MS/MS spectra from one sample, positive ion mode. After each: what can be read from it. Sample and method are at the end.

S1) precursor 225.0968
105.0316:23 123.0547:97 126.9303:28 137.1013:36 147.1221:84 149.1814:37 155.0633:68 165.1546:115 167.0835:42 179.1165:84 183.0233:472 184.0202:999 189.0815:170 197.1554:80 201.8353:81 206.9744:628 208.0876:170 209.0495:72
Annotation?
Best ion formula, uncertain: C8H17O7+. This ion alone may not settle the call. Some main peaks are unassigned, so the spectrum may be mixed. Eluted at 5570 s. Collision energy 35.

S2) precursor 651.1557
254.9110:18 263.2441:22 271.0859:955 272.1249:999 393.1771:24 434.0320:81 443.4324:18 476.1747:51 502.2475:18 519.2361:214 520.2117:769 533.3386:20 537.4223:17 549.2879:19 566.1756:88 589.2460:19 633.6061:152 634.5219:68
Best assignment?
Ion formula C29H31O17+; adduct and structure open. This scan alone may not settle the call. Some main peaks are unassigned, so the spectrum may be mixed. Eluted at 5579 s. Collision energy 35.

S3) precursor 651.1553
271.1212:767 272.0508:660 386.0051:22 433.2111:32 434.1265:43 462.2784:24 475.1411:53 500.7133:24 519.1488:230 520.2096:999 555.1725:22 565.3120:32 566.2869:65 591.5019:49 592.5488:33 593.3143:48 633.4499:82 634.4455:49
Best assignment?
Ion formula C29H31O17+; adduct and structure open. This scan alone may not settle the call. Some main peaks are unassigned, so the spectrum may be mixed. Eluted at 5589 s. Collision energy 35.

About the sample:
Listed for the study as a whole: Petroselinum crispum, blank sample
Instrument: LTQ-FT (Thermo Fisher Scientific)
Run details: treatment: greenhouse grown, 34S labeled; organism: Petroselinum crispum; cultivar: Paramount; tissue: shoot
Data set: LC-MS analysis of parsley
